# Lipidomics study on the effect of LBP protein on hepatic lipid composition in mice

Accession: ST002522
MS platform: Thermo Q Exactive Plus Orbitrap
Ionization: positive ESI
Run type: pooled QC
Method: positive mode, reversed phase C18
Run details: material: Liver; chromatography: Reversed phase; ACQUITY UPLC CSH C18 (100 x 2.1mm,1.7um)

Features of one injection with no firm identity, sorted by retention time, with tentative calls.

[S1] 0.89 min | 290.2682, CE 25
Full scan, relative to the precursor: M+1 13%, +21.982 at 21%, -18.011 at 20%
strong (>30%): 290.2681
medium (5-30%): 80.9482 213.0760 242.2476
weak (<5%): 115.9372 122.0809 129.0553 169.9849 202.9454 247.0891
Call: Best ion formula, uncertain: C16H36NO3+.

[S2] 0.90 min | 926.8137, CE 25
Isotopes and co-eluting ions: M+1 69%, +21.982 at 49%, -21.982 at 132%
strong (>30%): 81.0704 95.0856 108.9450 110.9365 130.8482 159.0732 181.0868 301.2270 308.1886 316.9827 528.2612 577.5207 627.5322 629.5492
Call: Best ion formula, uncertain: C59H108NO6+.

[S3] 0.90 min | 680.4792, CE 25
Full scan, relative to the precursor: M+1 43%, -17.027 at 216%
strong (>30%): 495.2636 551.3264 607.3920 [C38H56O4P+ loss of C4H11N] 663.4531 [C42H64O4P+ loss of NH3]
medium (5-30%): 301.2283 439.2047 [C26H32O4P+] 673.2763
Call: [M+NH4]+ of C42H63O4P; probably Tris(2,4-di-tert-butylphenyl)phosphate, CC(C)(C)c1ccc(OP(=O)(Oc2ccc(C(C)(C)C)cc2C(C)(C)C)Oc2ccc(C(C)(C)C)cc2C(C)(C)C)c(C(C)(C)C)c1 or a near isomer. Likely class: Organic phosphoric acids and derivatives.
Candidates for C42H63O4P [M+NH4]+, with the chance of each: 0.35 Tris(2,4-di-tert-butylphenyl)phosphate, CC(C)(C)c1ccc(OP(=O)(Oc2ccc(C(C)(C)C)cc2C(C)(C)C)Oc2ccc(C(C)(C)C)cc2C(C)(C)C)c(C(C)(C)C)c1; 0.04 tris(3,5-ditert-butylphenyl) phosphate, CC(C)(C)c1cc(OP(=O)(Oc2cc(C(C)(C)C)cc(C(C)(C)C)c2)Oc2cc(C(C)(C)C)cc(C(C)(C)C)c2)cc(C(C)(C)C)c1; 0.61 none of these

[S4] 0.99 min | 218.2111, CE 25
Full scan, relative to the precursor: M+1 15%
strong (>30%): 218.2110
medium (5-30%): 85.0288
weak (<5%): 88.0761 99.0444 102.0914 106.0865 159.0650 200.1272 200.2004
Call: The ion is C12H28NO2+.

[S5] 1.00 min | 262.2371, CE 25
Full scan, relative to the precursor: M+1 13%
strong (>30%): 262.2369 [C14H32NO3+ precursor]
medium (5-30%): 200.2005 [C12H26NO+ loss of C2H6O2]
weak (<5%): 85.0288 [C4H5O2+] 88.0760 [C4H10NO+] 102.0915 [C5H12NO+] 145.0494 216.1229 218.0642 244.2265 [C14H30NO2+ loss of H2O]
Call: [M+H]+ of C14H31NO3; best candidate, uncertain: 2-[2-(2-hydroxyethoxy)ethyl-octylamino]ethanol, CCCCCCCCN(CCO)CCOCCO. Likely class: Organonitrogen compounds.
Candidates for C14H31NO3 [M+H]+, with the chance of each: 0.67 2-[2-(2-hydroxyethoxy)ethyl-octylamino]ethanol, CCCCCCCCN(CCO)CCOCCO; 0.33 none of these

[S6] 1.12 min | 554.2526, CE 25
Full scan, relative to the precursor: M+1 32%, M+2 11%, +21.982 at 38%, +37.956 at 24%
strong (>30%): 140.0679 163.9775 [C2H7KNO3S+] 429.2391 [C24H38KO4+] 500.2220 518.2328 [C26H41KNO5S+ loss of 2 H2O] 536.2432 [C26H43KNO6S+ loss of H2O] 554.2527 [C26H45KNO7S+ precursor]
medium (5-30%): 184.0731 [C7H15KNO2+] 411.2285
weak (<5%): 148.0035
Call: Best ion formula, uncertain: C26H45KNO7S+. Another ion of the same compound would help confirm this.

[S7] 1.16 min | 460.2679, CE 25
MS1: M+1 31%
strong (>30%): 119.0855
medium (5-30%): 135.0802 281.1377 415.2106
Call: Ranked ion formulas (unconfirmed): C26H38NO6+ (score 0.89, explains 100%). If C26H38NO6+: peaks explained: 415.2106 C24H31O6+, 281.1377 C15H21O5+, 135.0802 C9H11O+, 119.0855 C9H11+.

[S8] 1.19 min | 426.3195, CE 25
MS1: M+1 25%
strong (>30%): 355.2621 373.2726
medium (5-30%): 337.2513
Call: [M+NH4]+ of C24H40O5; best candidate, uncertain: cholic acid, CC(CCC(=O)O)C1CCC2C3C(O)CC4CC(O)CCC4(C)C3CC(O)C12C.

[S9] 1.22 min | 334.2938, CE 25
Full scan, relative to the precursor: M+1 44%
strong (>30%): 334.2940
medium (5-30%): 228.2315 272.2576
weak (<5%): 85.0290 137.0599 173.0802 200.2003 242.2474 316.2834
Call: The ion is C18H40NO4+. A better scan would help confirm this.

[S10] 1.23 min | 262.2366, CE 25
strong (>30%): 262.2370 [C14H32NO3+ precursor]
medium (5-30%): 200.2005 [C12H26NO+ loss of C2H6O2]
weak (<5%): 85.0286 [C4H5O2+] 88.0760 [C4H10NO+] 244.2268 [C14H30NO2+ loss of H2O]
Call: [M+H]+ of C14H31NO3; best candidate, uncertain: 2-[2-(2-hydroxyethoxy)ethyl-octylamino]ethanol, CCCCCCCCN(CCO)CCOCCO. Likely class: Organonitrogen compounds. A better scan would help confirm this.
Candidates for C14H31NO3 [M+H]+, with the chance of each: 0.63 2-[2-(2-hydroxyethoxy)ethyl-octylamino]ethanol, CCCCCCCCN(CCO)CCOCCO; 0.37 none of these

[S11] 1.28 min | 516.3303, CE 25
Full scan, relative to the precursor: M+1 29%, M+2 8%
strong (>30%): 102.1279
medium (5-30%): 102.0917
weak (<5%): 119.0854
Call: Ranked ion formulas (unconfirmed): C30H46NO6+ (score 0.84, explains 86%). If C30H46NO6+: fragment formulas: 119.0854 C9H11+, 102.1279 C6H16N+, 102.0917 C5H12NO+.

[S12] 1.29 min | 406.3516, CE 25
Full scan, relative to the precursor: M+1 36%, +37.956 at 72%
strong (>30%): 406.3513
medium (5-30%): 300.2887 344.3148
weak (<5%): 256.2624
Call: Best ion formula, uncertain: C22H48NO5+. A better scan would help confirm this.

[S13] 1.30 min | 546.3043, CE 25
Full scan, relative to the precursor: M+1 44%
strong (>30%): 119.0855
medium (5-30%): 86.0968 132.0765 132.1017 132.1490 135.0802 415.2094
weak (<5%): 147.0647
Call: Fragments with one fitting formula: 132.1490 C6H18N3+, 119.0855 C9H11+, 86.0968 C5H12N+.

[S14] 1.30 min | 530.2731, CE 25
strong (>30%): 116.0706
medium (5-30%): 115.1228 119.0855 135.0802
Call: Fragments with one fitting formula: 119.0855 C9H11+, 116.0706 C5H10NO2+, 115.1228 C6H15N2+.

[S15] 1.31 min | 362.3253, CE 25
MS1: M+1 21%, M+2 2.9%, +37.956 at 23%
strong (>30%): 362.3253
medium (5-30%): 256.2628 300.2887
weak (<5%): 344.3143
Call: Likely formula C20H43NO4 ([M+H]+, ion C20H44NO4+).

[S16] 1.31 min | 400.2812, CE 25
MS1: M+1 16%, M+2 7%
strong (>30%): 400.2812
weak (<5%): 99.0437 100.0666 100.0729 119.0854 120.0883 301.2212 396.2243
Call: The ion is C20H43KNO4+. Another ion of the same compound would help confirm this.

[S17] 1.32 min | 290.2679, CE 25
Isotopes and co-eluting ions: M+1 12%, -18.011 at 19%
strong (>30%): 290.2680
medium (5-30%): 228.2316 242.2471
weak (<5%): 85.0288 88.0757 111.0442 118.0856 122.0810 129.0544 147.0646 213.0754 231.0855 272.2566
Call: Best ion formula, uncertain: C16H36NO3+.

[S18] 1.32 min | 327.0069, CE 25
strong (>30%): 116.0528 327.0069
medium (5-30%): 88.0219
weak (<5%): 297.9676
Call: Ranked ion formulas (unconfirmed): C7H16KN2O6S2+ (score 0.10, explains 85%).

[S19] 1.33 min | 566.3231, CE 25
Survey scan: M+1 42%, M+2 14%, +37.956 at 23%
strong (>30%): 184.0730 [C5H15NO4P+]
medium (5-30%): 104.1072 [C5H14NO+]
Call: Tentatively the lipid PC 22:5 (C30H50NO8P, [M+H-H2O]+).

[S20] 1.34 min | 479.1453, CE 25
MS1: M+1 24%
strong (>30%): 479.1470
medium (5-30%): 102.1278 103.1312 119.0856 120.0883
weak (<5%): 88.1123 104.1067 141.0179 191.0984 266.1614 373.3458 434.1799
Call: Best ion formula, uncertain: C25H28KO7+. Another ion of the same compound would help confirm this.

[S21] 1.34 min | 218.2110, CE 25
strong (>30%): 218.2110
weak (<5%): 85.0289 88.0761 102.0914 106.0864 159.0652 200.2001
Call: The ion is C12H28NO2+.

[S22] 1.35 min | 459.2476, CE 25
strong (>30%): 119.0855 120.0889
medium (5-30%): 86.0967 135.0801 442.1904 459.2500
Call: Ranked ion formulas (unconfirmed): C25H35N2O6+ (score 0.37, explains 54%). Fragments with one fitting formula: 119.0855 C9H11+, 86.0967 C5H12N+.

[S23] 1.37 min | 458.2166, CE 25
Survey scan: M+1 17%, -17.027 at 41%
strong (>30%): 119.0856 [C9H11+]
medium (5-30%): 135.0804 [C9H11O+] 441.1897 [C25H29O7+ loss of NH3]
weak (<5%): 422.3391 434.9250 440.3487
Call: Best ion formula, uncertain: C25H32NO7+.

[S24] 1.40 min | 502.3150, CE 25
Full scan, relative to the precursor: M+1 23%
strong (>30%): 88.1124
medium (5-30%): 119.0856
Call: Ranked ion formulas (unconfirmed): C29H44NO6+ (score 0.82, explains 83%). Fragments with one fitting formula: 119.0856 C9H11+, 88.1124 C5H14N+.

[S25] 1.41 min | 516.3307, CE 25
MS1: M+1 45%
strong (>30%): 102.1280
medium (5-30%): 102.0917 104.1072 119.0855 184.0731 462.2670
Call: Fragments with one fitting formula: 119.0855 C9H11+, 104.1072 C5H14NO+, 102.1280 C6H16N+, 102.0917 C5H12NO+.

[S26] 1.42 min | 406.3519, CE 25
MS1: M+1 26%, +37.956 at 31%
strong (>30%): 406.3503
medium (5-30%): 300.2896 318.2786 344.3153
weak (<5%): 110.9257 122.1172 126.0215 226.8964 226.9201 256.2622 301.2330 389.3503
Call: Ranked ion formulas (unconfirmed): C22H48NO5+ (score 0.79, explains 58%). If C22H48NO5+: main product ions: 344.3153 C20H42NO3+, 318.2786 C21H36NO+, 300.2896 C18H38NO2+.

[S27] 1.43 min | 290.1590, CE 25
strong (>30%): 91.0545 [C7H7+] 290.1595 [C13H24NO6+ precursor]
medium (5-30%): 85.0288 [C4H5O2+] 111.0441 [C6H7O2+] 122.0811 [C4H12NO3+] 129.0545 [C6H9O3+] 147.0650 [C6H11O4+] 198.2211 213.0755 [C10H13O5+ loss of C3H11NO] 228.2315 231.0858 [C10H15O6+ loss of C3H9N] 242.2472 243.9760 266.9924
Call: Tentatively the lipid CAR 6:1;O2 (C13H23NO6, [M+H]+). The spectrum may be mixed.

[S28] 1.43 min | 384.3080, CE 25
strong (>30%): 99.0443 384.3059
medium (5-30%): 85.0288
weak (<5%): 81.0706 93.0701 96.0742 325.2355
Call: Ranked ion formulas (unconfirmed): C20H43NNaO4+ (score 0.35, explains 88%). Fragments with one fitting formula: 99.0443 C5H7O2+, 85.0288 C4H5O2+. The spectrum may be mixed.

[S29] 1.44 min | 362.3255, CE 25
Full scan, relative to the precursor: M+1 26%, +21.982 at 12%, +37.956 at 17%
strong (>30%): 362.3256 [C20H44NO4+ precursor]
medium (5-30%): 256.2628 [C16H34NO+] 300.2891 [C18H38NO2+ loss of C2H6O2]
weak (<5%): 126.0221 227.0956 344.3144
Call: Likely formula C20H43NO4 ([M+H]+, ion C20H44NO4+). Likely class: Organonitrogen compounds.
Candidates for C20H43NO4 [M+H]+, with the chance of each: 0.36 CCCCCCCCCCCCN(CCOCCO)CCOCCO; 0.64 none of these
